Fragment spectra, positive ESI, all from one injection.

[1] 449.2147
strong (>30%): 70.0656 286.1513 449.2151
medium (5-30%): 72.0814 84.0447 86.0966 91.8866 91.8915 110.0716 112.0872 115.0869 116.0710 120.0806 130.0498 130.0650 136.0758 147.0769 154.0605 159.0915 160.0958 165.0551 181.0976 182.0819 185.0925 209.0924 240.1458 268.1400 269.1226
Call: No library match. Ranked ion formulas (unconfirmed): C20H29N6O6+ (score 0.26, explains 93%). Low-mass fragments fit 159.0915 C10H11N2+, 147.0769 C5H11N2O3+, 136.0758 C8H10NO+, 130.0650 C9H8N+, 130.0498 C5H8NO3+, 120.0806 C8H10N+, 116.0710 C5H10NO2+, 115.0869 C5H11N2O+, 112.0872 C5H10N3+, 110.0716 C5H8N3+, 86.0966 C5H12N+, 84.0447 C4H6NO+, 72.0814 C4H10N+, 70.0656 C4H8N+. Possible markers: 136.0758 (tyrosine immonium), 84.0447 (glutamate or glutamine fragment), 70.0656 (proline immonium). Elutes at 122 s.

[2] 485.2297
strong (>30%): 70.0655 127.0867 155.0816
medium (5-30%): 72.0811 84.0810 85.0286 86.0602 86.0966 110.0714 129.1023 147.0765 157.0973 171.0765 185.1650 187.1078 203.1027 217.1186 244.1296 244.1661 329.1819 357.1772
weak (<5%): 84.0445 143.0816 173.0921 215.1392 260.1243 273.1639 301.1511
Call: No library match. No formula scored well. Low-mass fragments fit 171.0765 C7H11N2O3+, 157.0973 C7H13N2O2+, 155.0816 C7H11N2O2+, 147.0765 C5H11N2O3+, 129.1023 C6H13N2O+, 127.0867 C6H11N2O+, 110.0714 C5H8N3+, 86.0966 C5H12N+, 86.0602 C4H8NO+, 85.0286 C4H5O2+, 84.0810 C5H10N+, 72.0811 C4H10N+, 70.0655 C4H8N+. Possible markers: 86.0966 (leucine or isoleucine immonium), 70.0655 (proline immonium). Elutes at 69 s.

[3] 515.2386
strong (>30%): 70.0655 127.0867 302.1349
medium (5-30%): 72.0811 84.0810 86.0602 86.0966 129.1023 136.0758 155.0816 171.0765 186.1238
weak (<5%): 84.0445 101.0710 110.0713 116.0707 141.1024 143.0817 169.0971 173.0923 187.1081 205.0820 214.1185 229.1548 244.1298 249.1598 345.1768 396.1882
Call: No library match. No formula scored well. Low-mass fragments fit 171.0765 C7H11N2O3+, 155.0816 C7H11N2O2+, 136.0758 C8H10NO+, 129.1023 C6H13N2O+, 127.0867 C6H11N2O+, 86.0966 C5H12N+, 86.0602 C4H8NO+, 84.0810 C5H10N+, 72.0811 C4H10N+, 70.0655 C4H8N+. Possible markers: 70.0655 (proline immonium). Elutes at 69 s.

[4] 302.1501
strong (>30%): 70.0655 [C4H8N+]
medium (5-30%): 188.0707 [C11H10NO2+] 205.0974 [C11H13N2O2+] 261.1234 [C14H17N2O3+] 302.1501 [precursor]
weak (<5%): 72.0810 86.0966 125.0709 136.0759 [C8H10NO+] 143.1176
Call: [M+H]+ of C16H19N3O3; probably prolyltryptophan, O=C(O)C(Cc1c[nH]c2ccccc12)NC(=O)C1CCCN1 or a near isomer. Class: Carboxylic acids and derivatives. Elutes at 229 s.
Structure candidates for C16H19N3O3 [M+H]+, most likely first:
prolyltryptophan, O=C(O)C(Cc1c[nH]c2ccccc12)NC(=O)C1CCCN1, p=0.71
not listed, p=0.29

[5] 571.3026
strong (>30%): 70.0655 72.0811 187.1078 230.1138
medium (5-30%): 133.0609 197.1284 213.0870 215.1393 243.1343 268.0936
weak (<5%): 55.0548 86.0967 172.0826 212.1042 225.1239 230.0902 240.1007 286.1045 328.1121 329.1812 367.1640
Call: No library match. No formula scored well. Low-mass fragments fit 72.0811 C4H10N+, 70.0655 C4H8N+. Possible markers: 70.0655 (proline immonium). Elutes at 213 s.

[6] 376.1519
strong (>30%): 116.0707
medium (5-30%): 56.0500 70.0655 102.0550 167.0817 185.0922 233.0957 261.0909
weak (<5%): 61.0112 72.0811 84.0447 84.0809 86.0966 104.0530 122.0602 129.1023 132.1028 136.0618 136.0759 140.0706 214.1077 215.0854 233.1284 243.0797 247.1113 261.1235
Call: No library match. No formula scored well. Low-mass fragments fit 167.0817 C8H11N2O2+, 116.0707 C5H10NO2+, 102.0550 C4H8NO2+, 70.0655 C4H8N+, 56.0500 C3H6N+. Possible markers: 70.0655 (proline immonium). Elutes at 121 s.

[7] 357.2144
strong (>30%): 70.0655 [C4H8N+] 86.0965 [C5H12N+] 129.1022 [C6H13N2O+] 147.0764 [C5H11N2O3+] 244.1292 [C10H18N3O4+] 357.2134 [precursor]
medium (5-30%): 72.0811 [C4H10N+] 84.0443 [C4H6NO+] 84.0809 [C5H10N+] 130.0498 [C5H8NO3+] 136.0758 [C8H10NO+] 183.1494 [C10H19N2O+] 187.1075 [C8H15N2O3+] 211.1443 [C11H19N2O2+] 222.1239 [C11H16N3O2+] 227.1026 [C10H15N2O4+] 240.1343 [C11H18N3O3+] 258.1456 [C11H20N3O4+]
weak (<5%): 101.0709 [C4H9N2O+] 115.0864 116.0703 131.1179 139.0866 [C7H11N2O+] 155.0814 199.1806 226.1183 242.1501 339.2021
Call: [M+H]+ of C16H28N4O5; a weak lead is Ile-Pro-Gln, CCC(C)C(N)C(=O)N1CCCC1C(=O)NC(CCC(N)=O)C(=O)O or something close to it. Elutes at 97 s.
Structure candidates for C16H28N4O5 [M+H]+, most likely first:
Leu-Pro-Gln, CC(C)CC(N)C(=O)N1CCCC1C(=O)NC(CCC(N)=O)C(=O)O, p=0.15
Ile-Pro-Gln, CCC(C)C(N)C(=O)N1CCCC1C(=O)NC(CCC(N)=O)C(=O)O, p=0.12
not listed, p=0.73

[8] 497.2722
strong (>30%): 70.0655 [C4H8N+] 230.1137 [C9H16N3O4+]
medium (5-30%): 86.0965 [C5H12N+] 127.0866 [C6H11N2O+] 133.0608 [C4H9N2O3+] 155.0816 [C7H11N2O2+] 213.0870 [C9H13N2O4+]
weak (<5%): 116.0706 183.1489 240.1705 250.1551 268.1660 343.1973
Call: [M+H]+ of C22H36N6O7; a weak lead is CCC(C)C(NC(=O)C1CCCN1C(=O)CN)C(=O)N1CCCC1C(=O)NC(CC(N)=O)C(=O)O or something close to it. Class: Polypeptides. Elutes at 181 s.
Structure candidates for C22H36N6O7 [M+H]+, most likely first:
CCC(C)C(NC(=O)C1CCCN1C(=O)CN)C(=O)N1CCCC1C(=O)NC(CC(N)=O)C(=O)O, p=0.20
CC(C)CC(NC(=O)C1CCCN1C(=O)CN)C(=O)N1CCCC1C(=O)NC(CC(N)=O)C(=O)O (in silico), p=0.06
not listed, p=0.74

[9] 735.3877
strong (>30%): 84.0447 [C4H6NO+] 101.0710 [C4H9N2O+] 173.1287 [C8H17N2O2+] 200.1389 [C9H18N3O2+] 201.1228 [C9H17N2O3+] 329.1822 [C14H25N4O5+]
medium (5-30%): 72.0812 [C4H10N+] 74.0604 [C3H8NO+] 91.8869 91.8916 99.9492 120.0662 [C4H10NO3+] 129.0668 [C5H9N2O2+] 131.8568 155.1174 [C8H15N2O+] 171.0774 [C7H11N2O3+] 182.1288 [C9H16N3O+] 183.1132 [C9H15N2O2+] 189.0874 [C7H13N2O4+] 207.0984 210.1249 228.1346 [C10H18N3O3+] 276.0984 [C13H14N3O4+] 311.1731 [C15H19N8+] 352.6692 479.2080 488.8613 497.2544
Call: Ion C30H55N8O13+, likely [M+H]+ of C30H54N8O13; structure open. Class: Carboxylic acids and derivatives. Elutes at 123 s.

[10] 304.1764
strong (>30%): 245.1287 [C14H17N2O2+] 304.1770 [precursor]
medium (5-30%): 70.0655 [C4H8N+] 86.0966 [C5H12N+] 98.0601 [C5H8NO+] 120.0809 [C8H10N+] 215.0850 217.1338 [C13H17N2O+] 244.1448 [C14H18N3O+] 276.1818 [C14H22N5O+] 287.1508 [C15H19N4O2+]
weak (<5%): 60.0561 72.0811 91.0546 110.0713 112.0874 113.0711 122.0271 127.0864 155.0816 155.1175 159.1125 175.0869 183.1129 200.1072 216.1508 241.1001 259.1561
Call: [M+H]+ of C15H21N5O2; probably N=C(N)NCCCC1NC(=O)C(Cc2ccccc2)NC1=O or a near isomer. Class: Carboxylic acids and derivatives. Elutes at 110 s.
Structure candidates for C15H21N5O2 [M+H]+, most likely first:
N=C(N)NCCCC1NC(=O)C(Cc2ccccc2)NC1=O, p=0.74
not listed, p=0.26

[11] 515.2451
strong (>30%): 70.0655 [C4H8N+] 302.1349 [C12H20N3O6+]
medium (5-30%): 72.0812 [C4H10N+] 127.0867 [C6H11N2O+] 129.1022 [C6H13N2O+] 155.0817 [C7H11N2O2+] 186.1240 [C8H16N3O2+] 205.0820 [C7H13N2O5+]
weak (<5%): 84.0810 [C5H10N+] 85.0284 86.0600 86.0965 [C5H12N+] 110.0713 [C5H8N3+] 120.0811 130.0490 141.1027 [C7H13N2O+] 148.0607 169.0973 [C8H13N2O2+] 173.0933 187.0711 187.1072 214.1189 259.8669 284.1238 313.1533 328.3436 401.2058 426.2352
Call: Ion C21H35N6O9+, likely [M+H]+ of C21H34N6O9; structure open. A better scan would help confirm this. Elutes at 107 s.
Structure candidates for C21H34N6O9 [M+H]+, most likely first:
CC(C)C(NC(=O)C(N)CC(N)=O)C(=O)N1CCCC1C(=O)NCC(=O)NC(CCC(=O)O)C(=O)O (in silico), p=0.15
not listed, p=0.85

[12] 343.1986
strong (>30%): 70.0655 [C4H8N+] 86.0965 [C5H12N+] 127.0866 [C6H11N2O+]
medium (5-30%): 72.0811 [C4H10N+] 84.0809 [C5H10N+] 116.0706 [C5H10NO2+] 129.1022 [C6H13N2O+] 147.0764 [C5H11N2O3+] 155.0815 [C7H11N2O2+] 169.1336 [C9H17N2O+] 173.0922 [C7H13N2O3+] 183.1494 [C10H19N2O+] 187.1078 [C8H15N2O3+] 215.1392 [C10H19N2O3+] 229.1547 [C11H21N2O3+] 230.1136 [C9H16N3O4+] 244.1292 [C10H18N3O4+] 309.1447 343.2004 [precursor]
weak (<5%): 130.0499 197.1284 [C10H17N2O2+] 212.1035 228.1349 230.1580 239.1388 [C12H19N2O3+] 267.1339 268.1655 326.1718
Call: Ion C15H27N4O5+, likely [M+H]+ of C15H26N4O5; structure open. Elutes at 72 s.

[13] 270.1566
strong (>30%): 211.1082 [C10H15N2O3+] 211.1440 270.1569 [precursor]
medium (5-30%): 70.0655 [C4H8N+] 86.0966 [C5H12N+] 127.0867 [C6H11N2O+] 183.1493 [C10H19N2O+] 210.1240 [C10H16N3O2+] 253.1665
weak (<5%): 60.0561 72.0811 84.0810 98.0602 [C5H8NO+] 110.0714 [C5H8N3+] 111.0748 112.0869 129.1022 141.0655 155.0816 [C7H11N2O2+] 157.1085 165.1026 182.1652 183.1138 193.0976 [C10H13N2O2+] 210.1592 242.1977 252.1460 [C11H18N5O2+] 253.1301 [C11H17N4O3+]
Call: Ion C11H20N5O3+, likely [M+H]+ of C11H19N5O3; structure open. Class: Carboxylic acids and derivatives. Elutes at 75 s.
Structure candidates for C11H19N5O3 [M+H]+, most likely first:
N=C(N)NCCCC1NC(=O)C2CC(O)CN2C1=O (in silico), p=0.17
not listed, p=0.83

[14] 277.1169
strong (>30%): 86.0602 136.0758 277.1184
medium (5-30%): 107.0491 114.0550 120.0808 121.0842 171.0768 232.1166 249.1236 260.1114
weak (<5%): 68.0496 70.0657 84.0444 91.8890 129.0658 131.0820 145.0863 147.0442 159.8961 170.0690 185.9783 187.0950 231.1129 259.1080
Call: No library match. No formula scored well. Low-mass fragments fit 171.0768 C7H11N2O3+, 136.0758 C8H10NO+, 120.0808 C8H10N+, 114.0550 C5H8NO2+, 107.0491 C7H7O+, 86.0602 C4H8NO+. Possible markers: 136.0758 (tyrosine immonium). Elutes at 191 s.

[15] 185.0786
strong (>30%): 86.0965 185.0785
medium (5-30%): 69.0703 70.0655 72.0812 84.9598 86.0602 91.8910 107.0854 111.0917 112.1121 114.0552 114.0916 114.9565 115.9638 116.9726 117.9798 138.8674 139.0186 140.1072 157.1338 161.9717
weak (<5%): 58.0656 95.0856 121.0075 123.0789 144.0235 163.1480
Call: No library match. No formula scored well. Low-mass fragments fit 114.0552 C5H8NO2+, 111.0917 C6H11N2+, 69.0703 C5H9+. Elutes at 219 s.

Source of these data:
Species: Bacteroides thetaiotaomicron
Instrument: Q Exactive
Study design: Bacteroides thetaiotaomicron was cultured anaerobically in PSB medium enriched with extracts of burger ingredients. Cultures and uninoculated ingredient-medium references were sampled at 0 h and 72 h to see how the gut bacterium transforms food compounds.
Medium: PSB
Treatment: Cheese extract
Extract: C18 SPE, methanol-water (1:1)
Strain: VPI-5482
Method: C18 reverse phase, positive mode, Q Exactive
Time: 72 h
Data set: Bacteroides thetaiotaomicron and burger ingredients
